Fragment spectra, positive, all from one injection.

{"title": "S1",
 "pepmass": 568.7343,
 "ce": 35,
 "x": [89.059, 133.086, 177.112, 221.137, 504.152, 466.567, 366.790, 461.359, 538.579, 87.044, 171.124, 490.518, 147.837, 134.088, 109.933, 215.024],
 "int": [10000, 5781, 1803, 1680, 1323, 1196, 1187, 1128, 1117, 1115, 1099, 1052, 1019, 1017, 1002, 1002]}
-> Formula: undetermined. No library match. The spectrum may be mixed. Eluted at 3.2 min.

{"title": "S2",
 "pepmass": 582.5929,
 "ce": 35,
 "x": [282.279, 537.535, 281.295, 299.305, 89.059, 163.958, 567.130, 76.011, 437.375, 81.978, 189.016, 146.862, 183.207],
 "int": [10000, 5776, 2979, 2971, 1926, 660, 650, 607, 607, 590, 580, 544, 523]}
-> [M+NH4]+ of C36H72N2O2; a weak lead is N-[2-(hexadecanoylamino)ethyl]octadecanamide, CCCCCCCCCCCCCCCCCC(=O)NCCNC(=O)CCCCCCCCCCCCCCC or something close to it. The spectrum may be mixed. Eluted at 3.2 min.
Structure candidates for C36H72N2O2 [M+NH4]+, most likely first: N-[2-(hexadecanoylamino)ethyl]octadecanamide, CCCCCCCCCCCCCCCCCC(=O)NCCNC(=O)CCCCCCCCCCCCCCC: 67% | something else: 33%
Assigned peaks: 537.535 C34H69N2O2+ (C2H7N lost) | 299.305 C18H39N2O+ | 282.279 C18H36NO+ | 281.295 C18H37N2+

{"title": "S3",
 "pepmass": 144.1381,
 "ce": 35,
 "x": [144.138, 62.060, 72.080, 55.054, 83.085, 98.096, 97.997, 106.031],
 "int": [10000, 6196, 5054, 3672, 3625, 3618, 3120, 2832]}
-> [M+H]+ of C8H17NO; best candidate, uncertain: 2-(cyclohexylamino)ethanol, OCCNC1CCCCC1. Eluted at 3.2 min.
Structure candidates for C8H17NO [M+H]+, most likely first: 2-(cyclohexylamino)ethanol, OCCNC1CCCCC1: 53% | something else: 47%
Assigned peaks: 144.138 C8H18NO+ precursor | 98.096 C6H12N+ (C2H6O lost) | 83.085 C6H11+ (C2H7NO lost) | 72.080 C4H10N+ (C4H8O lost) | 62.060 C2H8NO+ (C6H10 lost) | 55.054 C4H7+ (C4H11NO lost)

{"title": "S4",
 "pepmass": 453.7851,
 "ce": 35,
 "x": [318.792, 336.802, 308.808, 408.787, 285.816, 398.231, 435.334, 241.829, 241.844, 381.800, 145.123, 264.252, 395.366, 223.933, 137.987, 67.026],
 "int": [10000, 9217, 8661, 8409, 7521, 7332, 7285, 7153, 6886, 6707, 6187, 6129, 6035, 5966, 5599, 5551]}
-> Reads as inorganic or metal-containing ion. The spectrum may be mixed. Eluted at 3.4 min.

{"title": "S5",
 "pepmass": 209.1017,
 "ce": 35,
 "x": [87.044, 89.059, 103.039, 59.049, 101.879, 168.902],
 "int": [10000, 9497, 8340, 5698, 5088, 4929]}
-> Best ion formula, uncertain: C8H17O6+. Eluted at 3.4 min.
Assigned peaks: 103.039 C4H7O3+ | 89.059 C4H9O2+ | 87.044 C4H7O2+ | 59.049 C3H7O+

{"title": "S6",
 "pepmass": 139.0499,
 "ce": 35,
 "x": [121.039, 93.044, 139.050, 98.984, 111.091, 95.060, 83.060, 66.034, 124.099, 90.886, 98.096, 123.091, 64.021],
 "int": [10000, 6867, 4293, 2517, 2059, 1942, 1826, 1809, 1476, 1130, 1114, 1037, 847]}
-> Likely Urocanic acid, O=C(O)C=Cc1cnc[nH]1 (C6H6N2O2, [M+H]+). Eluted at 3.4 min.
Structure candidates for C6H6N2O2 [M+H]+, most likely first: Urocanic acid, O=C(O)C=Cc1cnc[nH]1: 82% | something else: 18%
Assigned peaks: 139.050 C6H7N2O2+ precursor | 121.039 C6H5N2O+ (H2O lost) | 95.060 C5H7N2+ (CO2 lost) | 93.044 C5H5N2+ (CH2O2 lost) | 83.060 C4H7N2+ (C2O2 lost) | 66.034 C4H4N+ (C2H3NO2 lost)

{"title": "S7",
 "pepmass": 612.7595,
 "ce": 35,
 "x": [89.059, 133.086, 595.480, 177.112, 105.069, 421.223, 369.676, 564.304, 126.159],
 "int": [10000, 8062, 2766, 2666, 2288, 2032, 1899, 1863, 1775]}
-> Formula: undetermined. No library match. The spectrum may be mixed. Eluted at 3.5 min.

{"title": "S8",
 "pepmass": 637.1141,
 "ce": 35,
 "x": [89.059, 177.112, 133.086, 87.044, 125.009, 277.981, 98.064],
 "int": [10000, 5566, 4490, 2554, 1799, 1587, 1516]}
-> Formula candidates: C29H26NaO15+, score 0.29. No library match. The spectrum may be mixed. Eluted at 3.5 min.

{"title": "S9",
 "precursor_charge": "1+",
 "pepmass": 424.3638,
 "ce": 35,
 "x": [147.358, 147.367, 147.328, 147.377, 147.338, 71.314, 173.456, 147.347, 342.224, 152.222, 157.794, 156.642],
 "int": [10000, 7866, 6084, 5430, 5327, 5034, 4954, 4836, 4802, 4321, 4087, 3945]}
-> Composition C22H50NO6+; not identified further. This scan alone may not settle the call. Some main peaks are unassigned, so the spectrum may be mixed. Eluted at 3.5 min.

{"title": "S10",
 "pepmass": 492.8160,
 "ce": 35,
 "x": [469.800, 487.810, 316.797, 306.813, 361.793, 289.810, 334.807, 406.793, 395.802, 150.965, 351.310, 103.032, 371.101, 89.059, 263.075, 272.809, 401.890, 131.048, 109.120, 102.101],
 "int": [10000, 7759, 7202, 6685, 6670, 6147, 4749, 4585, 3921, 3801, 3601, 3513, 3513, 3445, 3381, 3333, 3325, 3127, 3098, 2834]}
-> Reads as inorganic or metal-containing ion. The spectrum may be mixed. Eluted at 3.5 min.

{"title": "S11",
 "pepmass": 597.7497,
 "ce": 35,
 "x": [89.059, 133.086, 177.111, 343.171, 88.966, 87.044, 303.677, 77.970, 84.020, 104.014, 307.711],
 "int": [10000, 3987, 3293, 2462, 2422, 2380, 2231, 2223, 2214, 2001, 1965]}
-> Formula: undetermined. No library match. The spectrum may be mixed. Eluted at 3.5 min.

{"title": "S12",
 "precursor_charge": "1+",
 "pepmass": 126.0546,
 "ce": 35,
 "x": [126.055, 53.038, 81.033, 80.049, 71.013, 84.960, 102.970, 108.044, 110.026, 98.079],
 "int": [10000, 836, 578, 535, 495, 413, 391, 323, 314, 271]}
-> Ion C6H8NO2+, likely [M+H]+ of C6H7NO2; structure open. Eluted at 3.5 min.
Structure candidates for C6H7NO2 [M+H]+, most likely first: 2-methyl-4H-1,4-oxazepin-5-one, CC1=CNC(=O)C=CO1: 5% | 5-hydroxy-2-methyl-3H-pyridin-4-one, CC1=NC=C(O)C(=O)C1: 4% | 5-hydroxy-6-methyl-3H-pyridin-4-one, CC1=C(O)C(=O)CC=N1: 3% | something else: 88%
Assigned peaks: 126.055 C6H8NO2+ precursor | 108.044 C6H6NO+ (H2O lost) | 81.033 C5H5O+ (CH3NO lost) | 80.049 C5H6N+ (CH2O2 lost) | 71.013 C3H3O2+ (C3H5N lost) | 53.038 C4H5+ (C2H3NO2 lost)

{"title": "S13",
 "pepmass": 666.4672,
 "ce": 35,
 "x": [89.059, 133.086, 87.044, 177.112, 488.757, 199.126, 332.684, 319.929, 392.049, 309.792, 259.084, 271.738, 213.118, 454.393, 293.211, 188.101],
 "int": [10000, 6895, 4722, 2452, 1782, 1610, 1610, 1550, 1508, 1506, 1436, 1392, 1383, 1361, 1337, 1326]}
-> Formula: undetermined. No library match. The spectrum may be mixed. Eluted at 3.6 min.

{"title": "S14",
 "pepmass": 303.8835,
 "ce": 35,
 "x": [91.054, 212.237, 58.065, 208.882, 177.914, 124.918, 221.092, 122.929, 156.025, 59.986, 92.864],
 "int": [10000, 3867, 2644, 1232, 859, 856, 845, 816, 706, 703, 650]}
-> Formula: undetermined. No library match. Eluted at 3.6 min.

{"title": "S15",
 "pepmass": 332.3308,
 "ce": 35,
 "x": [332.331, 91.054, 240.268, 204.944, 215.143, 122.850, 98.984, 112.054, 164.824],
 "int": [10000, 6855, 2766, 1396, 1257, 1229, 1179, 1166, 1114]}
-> [M]+ of C23H42N; a weak lead is Benzyl-dimethyl-tetradecylammonium, CCCCCCCCCCCCCC[N+](C)(C)Cc1ccccc1 or something close to it. Likely class: Benzene and substituted derivatives. Eluted at 3.7 min.
Structure candidates, most likely first: Benzyl-dimethyl-tetradecylammonium, CCCCCCCCCCCCCC[N+](C)(C)Cc1ccccc1 as [M]+: 56% | N-benzylhexadecan-1-amine, CCCCCCCCCCCCCCCCNCc1ccccc1 as [M+H]+: 9% | Piptamine(antibiotic), CCCCCCCCCCCCCCCN(C)Cc1ccccc1 as [M+H]+: 6% | something else: 29%
Assigned peaks: 332.331 C23H42N+ precursor | 240.268 C16H34N+ (C7H8 lost) | 91.054 C7H7+

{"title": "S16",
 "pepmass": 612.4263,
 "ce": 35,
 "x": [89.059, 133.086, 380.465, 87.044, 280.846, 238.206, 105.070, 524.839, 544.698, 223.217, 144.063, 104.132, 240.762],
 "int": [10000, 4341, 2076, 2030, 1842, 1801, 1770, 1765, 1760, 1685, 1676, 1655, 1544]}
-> Ion C32H63NNaO6S+, likely [M+Na]+ of C32H63NO6S; structure open. Likely class: Fatty Acyls. This ion alone may not settle the call. The spectrum may be mixed. Eluted at 3.7 min.
Assigned peaks: 144.063 C4H11NNaO3+ | 105.070 C8H9+ | 87.044 C4H7O2+

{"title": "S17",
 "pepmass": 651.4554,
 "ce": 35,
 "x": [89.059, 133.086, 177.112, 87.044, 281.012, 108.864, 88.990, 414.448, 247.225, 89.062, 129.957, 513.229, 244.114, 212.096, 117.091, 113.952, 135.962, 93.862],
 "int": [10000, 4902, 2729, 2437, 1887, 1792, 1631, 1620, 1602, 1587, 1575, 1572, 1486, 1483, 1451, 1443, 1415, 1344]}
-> Formula: undetermined. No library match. The spectrum may be mixed. Eluted at 3.7 min.

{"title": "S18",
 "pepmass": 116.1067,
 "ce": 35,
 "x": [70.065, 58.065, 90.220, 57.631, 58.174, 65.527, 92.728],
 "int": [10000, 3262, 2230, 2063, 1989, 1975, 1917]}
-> Composition C6H14NO+; not identified further. Eluted at 3.8 min.
Assigned peaks: 70.065 C4H8N+ (C2H6O lost) | 58.065 C3H8N+ (C3H6O lost)

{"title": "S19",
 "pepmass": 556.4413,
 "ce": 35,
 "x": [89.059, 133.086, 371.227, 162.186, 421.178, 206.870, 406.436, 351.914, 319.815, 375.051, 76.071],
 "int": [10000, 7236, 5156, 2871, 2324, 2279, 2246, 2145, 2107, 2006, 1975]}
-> Best ion formula, uncertain: C28H62NO9+. The spectrum may be mixed. Eluted at 3.9 min.
Structure candidates for C28H58O9 [M+NH4]+, most likely first: Octaethylene glycol monododecyl ether, CCCCCCCCCCCCOCCOCCOCCOCCOCCOCCOCCOCCO: 49% | something else: 51%
Assigned peaks: 371.227 C16H35O9+ | 133.086 C6H13O3+ | 89.059 C4H9O2+

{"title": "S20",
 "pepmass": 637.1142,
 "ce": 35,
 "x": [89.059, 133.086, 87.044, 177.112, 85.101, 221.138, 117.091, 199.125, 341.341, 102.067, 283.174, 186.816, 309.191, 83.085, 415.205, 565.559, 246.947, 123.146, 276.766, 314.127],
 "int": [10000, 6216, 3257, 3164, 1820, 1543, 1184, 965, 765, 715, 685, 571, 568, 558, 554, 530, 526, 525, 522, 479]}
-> Formula candidates: C24H30O18P+, score 0.15. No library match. The spectrum may be mixed. Eluted at 3.9 min.

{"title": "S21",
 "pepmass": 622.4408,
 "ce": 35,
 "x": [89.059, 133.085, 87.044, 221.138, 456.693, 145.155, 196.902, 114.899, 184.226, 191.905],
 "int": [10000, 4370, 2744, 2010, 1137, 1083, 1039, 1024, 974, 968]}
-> Best ion formula, uncertain: C32H62NO10+. The selected precursor is its M+2 isotope peak. The spectrum may be mixed. Eluted at 3.9 min.

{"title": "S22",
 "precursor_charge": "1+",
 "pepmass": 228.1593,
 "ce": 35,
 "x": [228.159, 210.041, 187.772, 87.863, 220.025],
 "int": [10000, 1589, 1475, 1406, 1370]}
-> Composition C12H22NO3+; not identified further. This scan alone may not settle the call. The spectrum may be mixed. Eluted at 3.9 min.

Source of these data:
Instrument: Obitrap ID-X Tribrid
Method: HILIC, positive ESI, metabolomics
Run type: blank
Project: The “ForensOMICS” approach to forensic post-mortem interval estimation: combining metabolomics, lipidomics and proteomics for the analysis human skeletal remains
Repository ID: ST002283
